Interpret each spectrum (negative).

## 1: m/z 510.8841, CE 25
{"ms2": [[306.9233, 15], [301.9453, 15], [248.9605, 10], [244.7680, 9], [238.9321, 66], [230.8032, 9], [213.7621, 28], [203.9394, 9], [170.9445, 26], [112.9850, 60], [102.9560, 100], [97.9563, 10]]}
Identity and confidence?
Reads as inorganic or metal-containing ion. Estimated probability 0.80. Retention time: 1176 s.

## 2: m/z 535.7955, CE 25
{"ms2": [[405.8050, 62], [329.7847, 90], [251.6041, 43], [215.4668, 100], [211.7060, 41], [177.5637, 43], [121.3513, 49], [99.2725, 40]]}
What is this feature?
Reads as inorganic or metal-containing ion. A better scan would help confirm this. Estimated probability 0.78. Retention time: 1184 s.

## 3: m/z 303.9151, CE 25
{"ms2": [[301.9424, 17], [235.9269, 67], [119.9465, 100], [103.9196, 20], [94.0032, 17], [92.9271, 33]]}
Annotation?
Reads as inorganic or metal-containing ion. Estimated probability 0.80. Retention time: 1183 s.

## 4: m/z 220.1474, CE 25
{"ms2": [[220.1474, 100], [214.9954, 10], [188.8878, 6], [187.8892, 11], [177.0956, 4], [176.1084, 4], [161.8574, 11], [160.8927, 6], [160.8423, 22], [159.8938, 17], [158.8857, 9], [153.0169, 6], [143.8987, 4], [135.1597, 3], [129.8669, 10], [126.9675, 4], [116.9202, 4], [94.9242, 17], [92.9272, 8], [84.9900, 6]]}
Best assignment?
Reads as inorganic or metal-containing ion. Estimated probability 0.80. The spectrum may be mixed. Retention time: 1176 s.

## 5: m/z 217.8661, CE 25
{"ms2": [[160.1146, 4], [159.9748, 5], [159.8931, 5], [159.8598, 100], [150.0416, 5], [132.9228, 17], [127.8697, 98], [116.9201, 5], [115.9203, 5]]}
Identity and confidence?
Reads as inorganic or metal-containing ion. Estimated probability 0.80. Retention time: 1180 s.

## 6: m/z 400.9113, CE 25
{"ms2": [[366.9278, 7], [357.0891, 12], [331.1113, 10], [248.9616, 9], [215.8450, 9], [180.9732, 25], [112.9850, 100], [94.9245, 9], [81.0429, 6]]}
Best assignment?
Reads as inorganic or metal-containing ion. Estimated probability 0.80. Retention time: 1183 s.

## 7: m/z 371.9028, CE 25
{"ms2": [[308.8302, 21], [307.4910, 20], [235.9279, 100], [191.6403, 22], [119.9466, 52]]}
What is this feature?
Reads as inorganic or metal-containing ion. A better scan would help confirm this. Estimated probability 0.78. Retention time: 1179 s.

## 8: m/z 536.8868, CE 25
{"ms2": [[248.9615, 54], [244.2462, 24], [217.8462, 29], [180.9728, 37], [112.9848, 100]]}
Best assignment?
Reads as inorganic or metal-containing ion. Estimated probability 0.80. Retention time: 1175 s.

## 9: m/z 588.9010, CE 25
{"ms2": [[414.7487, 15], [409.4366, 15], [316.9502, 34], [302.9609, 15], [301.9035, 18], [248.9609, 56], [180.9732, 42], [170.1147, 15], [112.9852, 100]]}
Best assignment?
Reads as inorganic or metal-containing ion. Estimated probability 0.80. Retention time: 1173 s.

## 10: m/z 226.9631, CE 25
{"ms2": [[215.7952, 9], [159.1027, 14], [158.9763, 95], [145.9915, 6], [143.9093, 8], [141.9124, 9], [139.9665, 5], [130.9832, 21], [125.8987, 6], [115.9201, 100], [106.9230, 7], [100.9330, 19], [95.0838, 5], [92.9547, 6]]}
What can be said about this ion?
Reads as inorganic or metal-containing ion. Estimated probability 0.80. Retention time: 1179 s.

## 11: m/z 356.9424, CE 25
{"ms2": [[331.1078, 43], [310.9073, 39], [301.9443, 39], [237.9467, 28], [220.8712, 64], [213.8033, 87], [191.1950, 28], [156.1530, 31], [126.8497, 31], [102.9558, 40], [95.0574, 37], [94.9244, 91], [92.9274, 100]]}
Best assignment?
Reads as inorganic or metal-containing ion. Estimated probability 0.65. The spectrum may be mixed. Retention time: 1179 s.

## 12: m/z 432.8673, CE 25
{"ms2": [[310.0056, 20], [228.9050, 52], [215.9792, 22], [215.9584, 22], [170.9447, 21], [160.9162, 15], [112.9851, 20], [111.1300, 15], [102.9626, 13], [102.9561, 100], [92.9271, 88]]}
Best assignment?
Reads as inorganic or metal-containing ion. Estimated probability 0.80. Retention time: 1182 s.

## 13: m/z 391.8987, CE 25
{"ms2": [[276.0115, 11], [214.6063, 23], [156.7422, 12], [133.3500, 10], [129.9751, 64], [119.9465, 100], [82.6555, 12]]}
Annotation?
Reads as inorganic or metal-containing ion. A better scan would help confirm this. Estimated probability 0.78. Retention time: 1178 s.

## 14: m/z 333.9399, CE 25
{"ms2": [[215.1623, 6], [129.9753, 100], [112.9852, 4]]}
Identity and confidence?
Reads as inorganic or metal-containing ion. A better scan would help confirm this. Estimated probability 0.78. Retention time: 1182 s.

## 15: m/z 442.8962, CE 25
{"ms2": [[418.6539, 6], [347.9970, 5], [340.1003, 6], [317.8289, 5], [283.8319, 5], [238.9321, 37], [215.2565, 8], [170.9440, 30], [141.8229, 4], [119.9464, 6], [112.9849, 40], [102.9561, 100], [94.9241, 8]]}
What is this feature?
Reads as inorganic or metal-containing ion. Estimated probability 0.80. Retention time: 1183 s.

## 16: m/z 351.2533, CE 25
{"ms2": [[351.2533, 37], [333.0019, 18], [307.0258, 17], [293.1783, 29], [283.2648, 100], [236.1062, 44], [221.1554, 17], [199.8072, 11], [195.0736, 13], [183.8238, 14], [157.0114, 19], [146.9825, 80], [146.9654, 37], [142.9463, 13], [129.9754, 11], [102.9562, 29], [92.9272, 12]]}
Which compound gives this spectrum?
Best ion formula, uncertain: C19H36NaO4-. Another ion of the same compound would help confirm this. Much of the strong signal is not assigned to this ion. The spectrum may be mixed. Retention time: 1175 s.

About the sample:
Organism: Homo sapiens
MS platform: ABI Sciex 6600 TripleTOF
This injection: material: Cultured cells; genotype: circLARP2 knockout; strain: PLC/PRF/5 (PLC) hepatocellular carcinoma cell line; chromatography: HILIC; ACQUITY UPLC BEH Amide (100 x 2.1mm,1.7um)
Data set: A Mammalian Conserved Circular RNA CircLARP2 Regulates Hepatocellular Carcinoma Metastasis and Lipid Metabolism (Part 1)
